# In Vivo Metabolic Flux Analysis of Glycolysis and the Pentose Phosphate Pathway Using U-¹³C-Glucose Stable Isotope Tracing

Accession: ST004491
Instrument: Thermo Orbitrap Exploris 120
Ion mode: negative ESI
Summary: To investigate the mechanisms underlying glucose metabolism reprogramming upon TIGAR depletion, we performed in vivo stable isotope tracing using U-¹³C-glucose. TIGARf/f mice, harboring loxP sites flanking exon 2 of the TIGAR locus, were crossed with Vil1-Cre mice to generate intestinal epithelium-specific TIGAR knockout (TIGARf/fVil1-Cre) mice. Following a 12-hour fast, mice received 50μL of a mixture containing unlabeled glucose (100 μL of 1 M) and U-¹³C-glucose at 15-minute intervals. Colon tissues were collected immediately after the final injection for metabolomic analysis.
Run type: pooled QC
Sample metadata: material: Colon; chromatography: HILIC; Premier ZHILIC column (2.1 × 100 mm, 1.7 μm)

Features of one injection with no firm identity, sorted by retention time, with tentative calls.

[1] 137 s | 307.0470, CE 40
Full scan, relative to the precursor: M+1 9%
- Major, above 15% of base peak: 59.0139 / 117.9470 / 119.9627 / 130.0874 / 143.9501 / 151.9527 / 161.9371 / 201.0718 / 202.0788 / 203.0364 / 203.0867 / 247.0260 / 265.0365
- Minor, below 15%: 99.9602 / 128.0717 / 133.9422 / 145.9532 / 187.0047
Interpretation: Mass differences fit C2H2O to 265.0365, C2H4O2 to 247.0260. Low-mass fragments fit 59.0139 C2H3O2-.

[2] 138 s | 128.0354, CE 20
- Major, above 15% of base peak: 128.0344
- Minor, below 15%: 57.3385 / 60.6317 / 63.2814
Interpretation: Best ion formula, uncertain: C5H6NO3-. This scan alone may not settle the call.

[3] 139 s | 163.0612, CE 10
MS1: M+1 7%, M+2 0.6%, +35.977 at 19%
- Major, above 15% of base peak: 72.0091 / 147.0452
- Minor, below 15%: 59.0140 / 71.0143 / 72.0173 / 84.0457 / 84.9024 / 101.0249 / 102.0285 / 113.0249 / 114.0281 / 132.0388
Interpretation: Ion formula C6H11O5-; adduct and structure open. Much of the strong signal is not assigned to this ion.

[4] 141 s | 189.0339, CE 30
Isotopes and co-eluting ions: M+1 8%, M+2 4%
- Major, above 15% of base peak: 59.0140 [C2H3O2-] / 74.0248 [C2H4NO2-] / 87.9830 / 99.0091 [C4H3O3-] / 99.0567 [C4H7N2O-] / 111.0563 [C5H7N2O-] / 131.9725 / 143.0459 [C5H7N2O3-] / 145.0502 / 155.0462 [C6H7N2O3-] / 157.0512 / 175.9632
- Minor, below 15%: 112.9884 / 148.9392
Interpretation: Best ion formula, uncertain: C6H9N2O3S-. Estimated probability 0.79.

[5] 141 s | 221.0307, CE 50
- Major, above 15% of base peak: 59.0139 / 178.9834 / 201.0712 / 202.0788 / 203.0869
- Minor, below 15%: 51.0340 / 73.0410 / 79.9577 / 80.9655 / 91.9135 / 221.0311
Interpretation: Best ion formula, uncertain: C7H9O8-. Another ion of the same compound would help confirm this. Much of the strong signal is not assigned to this ion. The spectrum may be mixed.

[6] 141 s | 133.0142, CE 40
- Major, above 15% of base peak: 71.0138 [C3H3O2-] / 89.0245 [C3H5O3-] / 115.0037 [C4H3O4-] / 133.0153 [precursor]
- Minor, below 15%: 58.9753 / 112.0309 / 115.9210
Interpretation: Ion formula C4H5O5-; adduct and structure open. This scan alone may not settle the call. Estimated probability 0.98. The spectrum may be mixed.

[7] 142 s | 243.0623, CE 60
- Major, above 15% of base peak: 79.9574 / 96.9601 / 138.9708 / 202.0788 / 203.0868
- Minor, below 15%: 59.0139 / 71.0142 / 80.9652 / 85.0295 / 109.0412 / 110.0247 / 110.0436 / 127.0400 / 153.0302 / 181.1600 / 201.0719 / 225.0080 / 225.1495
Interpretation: Ion formula C9H11N2O6-; adduct and structure open. This scan alone may not settle the call. Much of the strong signal is not assigned to this ion. The spectrum may be mixed.

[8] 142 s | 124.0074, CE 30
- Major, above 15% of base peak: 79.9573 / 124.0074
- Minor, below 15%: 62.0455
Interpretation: C2H6NO3S-; most likely C2H7NO3S as [M-H]-. No structure assigned. This scan alone may not settle the call. Estimated probability 0.87.
Candidates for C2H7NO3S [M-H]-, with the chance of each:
Taurine, NCCS(=O)(=O)O (0.39)
N-hydroxyethanesulfonimidic acid, CCS(=O)(O)=NO (0.05)
dimethylsulfamic acid, CN(C)S(=O)(=O)O (0.04)
none of these (0.52)

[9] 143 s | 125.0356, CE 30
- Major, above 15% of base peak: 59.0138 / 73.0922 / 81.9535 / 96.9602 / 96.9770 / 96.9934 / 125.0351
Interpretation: Best ion formula, uncertain: C5H5N2O2-. The call may need more than this one scan.

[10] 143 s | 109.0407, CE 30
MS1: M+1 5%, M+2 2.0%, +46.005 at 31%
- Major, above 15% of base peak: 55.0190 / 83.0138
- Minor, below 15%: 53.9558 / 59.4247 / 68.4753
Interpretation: Best ion formula, uncertain: C5H5N2O-. Another ion of the same compound would help confirm this. Much of the strong signal is not assigned to this ion.

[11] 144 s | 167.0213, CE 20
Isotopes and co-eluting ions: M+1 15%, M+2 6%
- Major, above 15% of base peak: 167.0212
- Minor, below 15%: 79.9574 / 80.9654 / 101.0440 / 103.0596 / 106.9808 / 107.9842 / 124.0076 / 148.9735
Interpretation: Likely inorganic or metal-containing ion. Estimated probability 0.80.

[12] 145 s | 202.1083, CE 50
- Major, above 15% of base peak: 59.0139 [C2H3O2-]
- Minor, below 15%: 60.0172 / 88.0408 / 99.9263 / 112.0394 / 112.0779 / 130.0874 / 141.9365 / 158.0377
Interpretation: [M-H]- of C9H17NO4; probably Acetylcarnitine, CC(=O)OC(CC(=O)O)C[N+](C)(C)C or a near isomer. Estimated probability 0.83.
Candidates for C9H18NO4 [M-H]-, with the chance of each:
Acetylcarnitine, CC(=O)OC(CC(=O)O)C[N+](C)(C)C (0.39)
none of these (0.61)

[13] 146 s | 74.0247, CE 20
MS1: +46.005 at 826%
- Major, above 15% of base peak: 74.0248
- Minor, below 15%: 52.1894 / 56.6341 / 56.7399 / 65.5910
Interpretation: Ion formula C2H4NO2-; adduct and structure open. May be an in-source fragment.

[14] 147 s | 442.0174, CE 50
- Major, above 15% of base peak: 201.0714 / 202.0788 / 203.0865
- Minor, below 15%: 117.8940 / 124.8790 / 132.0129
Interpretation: Probably not a sample metabolite as such: copper adduct ion, CuC14H19O12-. Estimated probability 0.54.

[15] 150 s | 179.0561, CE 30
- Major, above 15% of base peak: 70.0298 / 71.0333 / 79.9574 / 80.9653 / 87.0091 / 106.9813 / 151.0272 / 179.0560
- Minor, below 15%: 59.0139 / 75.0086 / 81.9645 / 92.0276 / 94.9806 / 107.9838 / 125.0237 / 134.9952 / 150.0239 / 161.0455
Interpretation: Ion formula C6H11O6-; adduct and structure open. This scan alone may not settle the call. The spectrum may be mixed.

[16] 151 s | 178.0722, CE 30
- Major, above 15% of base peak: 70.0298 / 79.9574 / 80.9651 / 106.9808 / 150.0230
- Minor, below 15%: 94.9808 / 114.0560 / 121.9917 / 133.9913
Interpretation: Ion formula C6H12NO5-; adduct and structure open. This scan alone may not settle the call. The spectrum may be mixed.

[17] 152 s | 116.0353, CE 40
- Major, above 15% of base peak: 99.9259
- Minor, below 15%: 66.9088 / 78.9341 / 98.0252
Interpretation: Best ion formula, uncertain: C4H6NO3-. Much of the strong signal is not assigned to this ion.

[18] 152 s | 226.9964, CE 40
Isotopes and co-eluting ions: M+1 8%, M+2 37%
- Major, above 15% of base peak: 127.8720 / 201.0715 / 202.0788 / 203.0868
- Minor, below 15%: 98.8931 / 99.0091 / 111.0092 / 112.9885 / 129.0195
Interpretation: Best ion formula, uncertain: C6H8ClO7-. Another ion of the same compound would help confirm this. Much of the strong signal is not assigned to this ion.

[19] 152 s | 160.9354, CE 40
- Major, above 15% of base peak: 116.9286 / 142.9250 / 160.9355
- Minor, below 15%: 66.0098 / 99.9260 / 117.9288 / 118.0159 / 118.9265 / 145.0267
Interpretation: Likely inorganic or metal-containing ion. Estimated probability 0.80.

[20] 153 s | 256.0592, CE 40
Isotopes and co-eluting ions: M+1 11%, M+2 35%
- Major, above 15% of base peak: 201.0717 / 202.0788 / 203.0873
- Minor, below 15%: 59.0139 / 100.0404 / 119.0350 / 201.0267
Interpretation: Low-mass fragments fit 119.0350 C4H7O4-, 100.0404 C4H6NO2-, 59.0139 C2H3O2-.

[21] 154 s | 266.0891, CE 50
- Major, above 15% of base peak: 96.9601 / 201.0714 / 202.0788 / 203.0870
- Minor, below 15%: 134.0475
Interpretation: Best ion formula, uncertain: C10H12N5O4-. Much of the strong signal is not assigned to this ion. The spectrum may be mixed.

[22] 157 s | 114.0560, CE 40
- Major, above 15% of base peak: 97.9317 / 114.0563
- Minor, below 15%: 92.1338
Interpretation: Best ion formula, uncertain: C5H8NO2-. This scan alone may not settle the call.

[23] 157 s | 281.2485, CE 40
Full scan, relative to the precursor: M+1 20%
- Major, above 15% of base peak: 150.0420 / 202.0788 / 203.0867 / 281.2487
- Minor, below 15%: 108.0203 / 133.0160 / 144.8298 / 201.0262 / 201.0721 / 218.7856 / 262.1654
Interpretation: Ion formula C18H33O2-; adduct and structure open.

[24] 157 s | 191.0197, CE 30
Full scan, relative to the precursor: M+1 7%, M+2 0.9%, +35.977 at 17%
- Major, above 15% of base peak: 57.0347 [C3H5O-] / 59.0141 [C2H3O2-] / 71.0141 [C3H3O2-] / 85.0297 [C4H5O2-] / 99.0089 [C4H3O3-] / 129.0195 [C5H5O4-] / 131.9729
- Minor, below 15%: 67.0190 [C4H3O-] / 87.9829 / 144.8669 / 175.9631
Interpretation: Tentatively Citric acid, O=C(O)CC(O)(CC(=O)O)C(=O)O (C6H8O7, [M-H]-). Estimated probability 0.63.
Candidates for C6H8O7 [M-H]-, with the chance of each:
Citric acid, O=C(O)CC(O)(CC(=O)O)C(=O)O (0.63)
Glucaro-1,4-lactone, O=C1OC(C(O)C(=O)O)C(O)C1O (0.05)
none of these (0.32)

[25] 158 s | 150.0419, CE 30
- Major, above 15% of base peak: 105.9298 / 108.0205 [C4H2N3O-] / 133.0158 / 150.0419 [precursor]
- Minor, below 15%: 126.0315
Interpretation: Tentatively guanine, Nc1nc(O)c2[nH]cnc2n1 (C5H5N5O, [M-H]-). Estimated probability 0.60.
Candidates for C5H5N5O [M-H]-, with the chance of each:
guanine, Nc1nc(O)c2[nH]cnc2n1 (0.60)
none of these (0.40)
